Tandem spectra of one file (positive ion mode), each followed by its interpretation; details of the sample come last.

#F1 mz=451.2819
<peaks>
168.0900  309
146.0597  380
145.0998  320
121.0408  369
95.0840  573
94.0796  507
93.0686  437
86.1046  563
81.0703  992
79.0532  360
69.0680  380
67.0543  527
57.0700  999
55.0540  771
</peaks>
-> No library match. Formula: undetermined. Small ions: 145.0998 C11H13+, 93.0686 C7H9+, 81.0703 C6H9+, 79.0532 C6H7+, 67.0543 C5H7+, 57.0700 C4H9+, 55.0540 C4H7+. Retention 7.3 min.

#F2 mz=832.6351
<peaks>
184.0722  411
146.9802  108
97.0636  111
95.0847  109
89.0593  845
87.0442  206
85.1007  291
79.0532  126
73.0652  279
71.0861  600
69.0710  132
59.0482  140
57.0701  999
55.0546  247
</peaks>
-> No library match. Formula: undetermined. Small ions: 95.0847 C7H11+, 89.0593 C4H9O2+, 87.0442 C4H7O2+, 85.1007 C6H13+, 79.0532 C6H7+, 73.0652 C4H9O+, 59.0482 C3H7O+, 57.0701 C4H9+, 55.0546 C4H7+. Commonly read as 89.0593 (polyethylene glycol unit), though other structures fit. Retention 7.2 min.

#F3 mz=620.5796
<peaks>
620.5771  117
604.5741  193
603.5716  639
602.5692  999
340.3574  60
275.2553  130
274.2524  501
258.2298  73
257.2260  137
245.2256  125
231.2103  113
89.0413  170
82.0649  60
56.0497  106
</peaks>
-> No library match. Formula: undetermined. Small ions: 82.0649 C5H8N+, 56.0497 C3H6N+. Retention 10.3 min.

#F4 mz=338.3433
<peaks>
122.0575  90
109.1008  94 <C8H13+>
107.0862  90
97.0658  181
95.0850  92 <C7H11+>
93.0697  92 <C7H9+>
79.0536  433 <C6H7+>
74.0580  117
71.0849  215 <C5H11+>
70.0649  144 <C4H8N+>
69.0699  672 <C5H9+>
67.0546  326 <C5H7+>
57.0701  615 <C4H9+>
55.0544  999 <C4H7+>
</peaks>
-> Ion formula C22H44NO+; adduct and structure open. A better scan would help confirm this. (p = 0.94). Retention 9.0 min.

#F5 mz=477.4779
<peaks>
477.4777  484 <C31H61N2O+ (precursor)>
268.2903  42
267.2871  250
266.2840  999 <C18H36N+>
187.2234  89
186.2210  536 <C12H28N+>
184.2056  45 <C12H26N+>
109.1004  83 <C8H13+>
97.1007  82 <C7H13+>
95.0851  86 <C7H11+>
83.0855  48 <C6H11+>
81.0702  48 <C6H9+>
69.0696  60 <C5H9+>
67.0539  43 <C5H7+>
</peaks>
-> Ion C31H61N2O+, likely [M+H]+ of C31H60N2O; structure open. (p = 0.89). Retention 11.0 min.
Candidates for C31H60N2O [M+H]+, with the chance of each: 0.19 CCCCCC=CCC=CCCCCCCCCNC(=O)NCCCCCCCCCCCC (in silico); 0.81 something else

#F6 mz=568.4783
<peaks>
156.1748  40 <C10H22N+>
133.0843  84
101.0961  149 <C6H13O+>
99.1174  49
89.0595  999
85.1004  156 <C6H13+>
84.0897  66
81.0695  40 <C6H9+>
73.0639  160 <C4H9O+>
71.0857  415 <C5H11+>
69.0684  56
67.0545  76 <C5H7+>
57.0702  767 <C4H9+>
55.0540  176 <C4H7+>
</peaks>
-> Tentatively CCCCCCCCCCCCOCCOCCOCCOCCOCCOCCOCCOCCCC or a related isomer (C30H62O8, [M+NH4]+). (p = 0.57). Retention 7.9 min.
Candidates for C30H62O8 [M+NH4]+, with the chance of each: 0.57 CCCCCCCCCCCCOCCOCCOCCOCCOCCOCCOCCOCCCC; 0.43 something else

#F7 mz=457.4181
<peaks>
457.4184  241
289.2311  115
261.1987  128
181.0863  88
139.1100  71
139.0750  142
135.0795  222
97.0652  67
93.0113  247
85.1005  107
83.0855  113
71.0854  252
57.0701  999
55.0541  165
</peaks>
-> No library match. Formula: undetermined. Small ions: 97.0652 C6H9O+, 85.1005 C6H13+, 83.0855 C6H11+, 71.0854 C5H11+, 57.0701 C4H9+, 55.0541 C4H7+. Retention 8.6 min.

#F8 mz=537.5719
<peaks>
537.5717  999 <C35H73N2O+ (precursor)>
508.3656  9
285.2905  8
272.2565  9
271.3245  9
270.3143  44 <C18H40N+>
243.2856  18
242.2843  56 <C16H36N+>
186.2240  12
89.0595  9
85.1005  9 <C6H13+>
71.0849  18 <C5H11+>
60.0799  10 <C3H10N+>
57.0697  71 <C4H9+>
</peaks>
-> Best ion formula, uncertain: C35H73N2O+. (p = 0.82). Retention 9.1 min.

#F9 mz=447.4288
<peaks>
199.1356  72
170.9603  114
170.0797  122
129.0669  112
116.0547  75
95.0794  57
83.0855  216 <C6H11+>
80.0569  59
71.0852  437 <C5H11+>
69.0688  443 <C5H9+>
67.0542  211 <C5H7+>
61.0388  171
57.0702  999 <C4H9+>
55.0543  778 <C4H7+>
</peaks>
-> Best ion formula, uncertain: C27H56N2NaO+. Another ion of the same compound would help confirm this. (p = 0.88). Retention 10.7 min.

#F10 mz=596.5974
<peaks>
596.5970  999 <C38H78NO3+ (precursor)>
341.3592  20
340.3564  101 <C22H46NO+>
319.2616  9
284.2669  9
283.2625  94 <C18H35O2+>
225.1600  7
125.0963  7 <C8H13O+>
111.1180  7
111.0787  7
89.0590  7
81.0699  8 <C6H9+>
74.0975  7
70.0645  8 <C4H8N+>
</peaks>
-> Best ion formula, uncertain: C38H78NO3+. (p = 0.86). Retention 9.3 min.

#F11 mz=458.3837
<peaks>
184.0728  165 <C9H12O4+•>
135.1168  147 <C10H15+>
131.0851  171 <C10H11+>
127.1110  657 <C8H15O+>
111.1159  143 <C8H15+>
110.1038  527
109.1006  999 <C8H13+>
99.0418  148
96.0885  165
86.0962  262
83.0856  241 <C6H11+>
69.0697  328 <C5H9+>
69.0336  152 <C4H5O+>
57.0715  298
</peaks>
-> Best ion formula, uncertain: C26H52NO5+. (p = 0.54). Retention 8.1 min.

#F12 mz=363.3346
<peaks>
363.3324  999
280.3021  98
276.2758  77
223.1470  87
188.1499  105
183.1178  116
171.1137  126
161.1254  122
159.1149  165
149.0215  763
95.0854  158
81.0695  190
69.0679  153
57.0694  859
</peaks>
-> Best ion formula, uncertain: C21H44N2NaO+. Another ion of the same compound would help confirm this. Retention 7.9 min.

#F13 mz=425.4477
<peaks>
425.4467  999 <C27H57N2O+ (precursor)>
341.0128  12
243.2870  22
226.2174  10
215.2544  27
214.2526  148 <C14H32N+>
187.2225  47
186.2210  142 <C12H28N+>
158.1899  15 <C10H24N+>
150.1257  10
144.1374  10 <C8H18NO+>
85.1014  13 <C6H13+>
71.0857  58 <C5H11+>
57.0706  73
</peaks>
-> Tentatively 1-dodecyl-3-tetradecylurea, CCCCCCCCCCCCCCNC(=O)NCCCCCCCCCCCC or a related isomer (C27H56N2O, [M+H]+). A better scan would help confirm this. (p = 0.55). Retention 10.9 min.
Candidates for C27H56N2O [M+H]+, with the chance of each: 0.55 1-dodecyl-3-tetradecylurea, CCCCCCCCCCCCCCNC(=O)NCCCCCCCCCCCC; 0.45 something else

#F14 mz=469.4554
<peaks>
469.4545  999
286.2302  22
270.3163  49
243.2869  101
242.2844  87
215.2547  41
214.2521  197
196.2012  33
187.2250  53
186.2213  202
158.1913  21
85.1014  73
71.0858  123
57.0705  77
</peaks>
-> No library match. Formula: undetermined. Small ions: 85.1014 C6H13+, 71.0858 C5H11+, 57.0705 C4H9+. Retention 11.5 min.

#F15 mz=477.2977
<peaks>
477.2949  396 <C29H42NaO4+ (precursor)>
371.2552  818
370.2416  309
369.2389  999
193.1568  79 <C13H21O+>
131.0464  417 <C7H8NaO+>
124.1127  73
123.1000  77
95.0835  95
81.0697  102 <C6H9+>
71.0848  132 <C5H11+>
69.0700  118 <C5H9+>
67.0542  74 <C5H7+>
57.0695  144 <C4H9+>
</peaks>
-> Best ion formula, uncertain: C29H42NaO4+. Another ion of the same compound would help confirm this. (p = 0.77). Retention 8.0 min.

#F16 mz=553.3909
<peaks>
536.6064  85
315.1760  144
313.1804  999
300.3530  90
298.3483  102
271.3089  131
145.9963  195
107.0842  152 <C8H11+>
102.0552  175
84.9714  106 <CH2NaOS+>
69.0690  143 <C5H9+>
59.0491  201 <C3H7O+>
59.0320  144
57.0703  265 <C4H9+>
</peaks>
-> Best ion formula, uncertain: C30H58NaO5S+. A better scan would help confirm this. (p = 0.67). Retention 10.3 min.
Candidates for C30H58O5S [M+Na]+, with the chance of each: 0.24 Didodecyl 3,3'-sulphinylbispropionate, CCCCCCCCCCCCOC(=O)CC[S+]([O-])CCC(=O)OCCCCCCCCCCCC; 0.76 something else

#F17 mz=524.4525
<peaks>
131.0843  39
110.0599  95
97.0999  39
89.0593  439
79.0554  49
73.0641  42 <C4H9O+>
71.0856  468 <C5H11+>
70.0383  37
69.0699  90 <C5H9+>
67.0545  57 <C5H7+>
60.0447  41
58.0725  101
57.0700  999 <C4H9+>
55.0540  190 <C4H7+>
</peaks>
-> Ion C28H62NO7+, likely [M+NH4]+ of C28H58O7; structure open. (p = 0.70). Retention 8.1 min.
Candidates for C28H58O7 [M+NH4]+, with the chance of each: 0.52 CCCCCCCCCCCCOCCOCCOCCOCCOCCOCCOCCCC; 0.04 CCCCCCCCCCCCCCCCOCCOCCOCCOCCOCCOCCO; 0.44 something else

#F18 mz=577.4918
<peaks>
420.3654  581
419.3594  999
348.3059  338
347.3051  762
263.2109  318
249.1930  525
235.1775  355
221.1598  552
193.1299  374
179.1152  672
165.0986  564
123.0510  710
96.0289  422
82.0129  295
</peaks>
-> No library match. Formula: undetermined. Retention 11.1 min.

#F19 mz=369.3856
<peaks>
369.3838  999 <C23H49N2O+ (precursor)>
271.3195  20
270.3158  23
214.2514  50 <C14H32N+ (loss of C9H17NO)>
187.2228  19
186.2213  176 <C12H28N+ (loss of C11H21NO)>
158.1893  109 <C10H24N+>
130.1581  129 <C8H20N+>
118.0674  21
85.1010  55 <C6H13+>
74.0970  151 <C4H12N+>
71.0857  44 <C5H11+>
58.0730  26
57.0697  88 <C4H9+>
</peaks>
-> Best ion formula, uncertain: C23H49N2O+. (p = 0.70). Retention 9.2 min.

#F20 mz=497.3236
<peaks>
497.3218  528 <C29H46NaO5+ (precursor)>
373.2613  42
372.2574  266
371.2553  999
334.3409  34
111.0431  42 <C6H7O2+>
107.0845  72 <C8H11+>
93.0674  42
87.0986  49
81.0686  98 <C6H9+>
79.0559  55
57.0708  63
56.0510  36
55.0546  57 <C4H7+>
</peaks>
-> Best ion formula, uncertain: C29H46NaO5+. (p = 0.82). Retention 7.3 min.

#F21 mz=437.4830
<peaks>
437.4827  999 <C29H61N2+ (precursor)>
269.2944  136 <C17H37N2+ (loss of C12H24)>
241.2642  53
213.2312  192 <C13H29N2+>
131.0829  32
109.0996  43
95.0849  57 <C7H11+>
84.0792  30
83.0858  52 <C6H11+>
71.0858  130 <C5H11+>
69.0700  99 <C5H9+>
67.0547  54 <C5H7+>
57.0699  250 <C4H9+>
55.0543  45 <C4H7+>
</peaks>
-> Best ion formula, uncertain: C29H61N2+. (p = 0.61). Retention 7.6 min.

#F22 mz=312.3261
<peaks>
312.3256  999 <C20H42NO+ (precursor)>
242.2457  13 <C15H32NO+ (loss of C5H10)>
187.1119  30
158.1531  15 <C9H20NO+ (loss of C11H22)>
117.1138  12
102.0906  81 <C5H12NO+>
95.0849  18 <C7H11+>
88.0754  140 <C4H10NO+>
85.1006  19 <C6H13+>
83.0842  18 <C6H11+>
82.0636  12
74.0592  55 <C3H8NO+>
71.0861  36 <C5H11+>
57.0699  65 <C4H9+>
</peaks>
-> Tentatively Icosanamide, CCCCCCCCCCCCCCCCCCCC(N)=O or a related isomer (C20H41NO, [M+H]+). Likely class: Fatty Acyls. (p = 0.52). Retention 8.7 min.
Candidates for C20H41NO [M+H]+, with the chance of each: 0.23 Icosanamide, CCCCCCCCCCCCCCCCCCCC(N)=O; 0.77 something else

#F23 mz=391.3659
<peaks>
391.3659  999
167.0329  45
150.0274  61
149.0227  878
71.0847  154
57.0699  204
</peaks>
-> Best ion formula, uncertain: C23H48N2NaO+. Another ion of the same compound would help confirm this. Retention 8.9 min.

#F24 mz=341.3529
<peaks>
186.1008  64
144.0536  65
131.0837  89
129.0686  57
105.0697  56 <C8H9+>
91.0546  89 <C7H7+>
76.0237  65
75.0253  194
74.0957  99 <C4H12N+>
71.0856  274 <C5H11+>
57.0700  999 <C4H9+>
57.0316  68
55.0542  104 <C4H7+>
55.0185  67 <C3H3O+>
</peaks>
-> Best ion formula, uncertain: C21H45N2O+. A better scan would help confirm this. (p = 0.74). Retention 8.2 min.

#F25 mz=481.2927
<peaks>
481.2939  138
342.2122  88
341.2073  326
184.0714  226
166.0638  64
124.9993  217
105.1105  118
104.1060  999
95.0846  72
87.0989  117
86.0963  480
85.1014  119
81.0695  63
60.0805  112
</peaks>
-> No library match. Formula: undetermined. Small ions: 104.1060 C5H14NO+, 95.0846 C7H11+, 86.0963 C5H12N+, 85.1014 C6H13+, 81.0695 C6H9+, 60.0805 C3H10N+. Commonly read as 104.1060 (choline), though other structures fit. Retention 7.3 min.

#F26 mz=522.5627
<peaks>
522.5610  999 <C35H72NO+ (precursor)>
270.2750  12
71.0858  8 <C5H11+>
57.0698  17 <C4H9+>
</peaks>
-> Best ion formula, uncertain: C35H72NO+. A better scan would help confirm this. (p = 0.73). Retention 11.4 min.

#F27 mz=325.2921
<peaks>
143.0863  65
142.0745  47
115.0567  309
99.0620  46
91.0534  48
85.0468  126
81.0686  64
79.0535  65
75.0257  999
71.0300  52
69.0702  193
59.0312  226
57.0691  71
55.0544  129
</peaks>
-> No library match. Candidate ion formulas, none certain: C21H41S+, score 0.37. Small ions: 81.0686 C6H9+, 79.0535 C6H7+, 69.0702 C5H9+, 57.0691 C4H9+, 55.0544 C4H7+. Retention 8.7 min.

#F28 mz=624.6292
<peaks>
624.6289  999 <C40H82NO3+ (precursor)>
358.3671  9 <C22H48NO2+>
341.3589  25
340.3571  107 <C22H46NO+>
313.3008  6
312.2976  18
311.2935  66 <C20H39O2+>
71.0837  5
</peaks>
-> [M+H]+ of C40H81NO3; probably 2-[2-hydroxyethyl(octadecyl)amino]ethyl octadecanoate, CCCCCCCCCCCCCCCCCCN(CCO)CCOC(=O)CCCCCCCCCCCCCCCCC or a near isomer. Likely class: Fatty Acyls. (p = 0.70). Retention 10.0 min.
Candidates for C40H81NO3 [M+H]+, with the chance of each: 0.70 2-[2-hydroxyethyl(octadecyl)amino]ethyl octadecanoate, CCCCCCCCCCCCCCCCCCN(CCO)CCOC(=O)CCCCCCCCCCCCCCCCC; 0.30 something else

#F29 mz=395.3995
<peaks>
395.3990  958 <C25H51N2O+ (precursor)>
287.2356  70
240.2669  132 <C16H34N+ (loss of C9H17NO)>
214.2512  69 <C14H32N+ (loss of C11H19NO)>
187.2220  77
186.2207  328 <C12H28N+>
185.2099  399
184.2056  999 <C12H26N+>
156.1744  255 <C10H22N+>
97.1015  184 <C7H13+>
83.0861  244
81.0689  88 <C6H9+>
71.0866  94
57.0700  141 <C4H9+>
</peaks>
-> Best ion formula, uncertain: C25H51N2O+. (p = 0.68). Retention 9.2 min.

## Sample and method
Sample origin: Tunicata
Mass spectrometer: 6545 Q-TOF LC/MS
Study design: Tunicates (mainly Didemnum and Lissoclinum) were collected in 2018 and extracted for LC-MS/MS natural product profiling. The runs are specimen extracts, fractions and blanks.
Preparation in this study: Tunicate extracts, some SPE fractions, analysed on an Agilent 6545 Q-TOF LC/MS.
Method: Agilent 6545 Q-TOF LC/MS
Material: tunicate
Dataset: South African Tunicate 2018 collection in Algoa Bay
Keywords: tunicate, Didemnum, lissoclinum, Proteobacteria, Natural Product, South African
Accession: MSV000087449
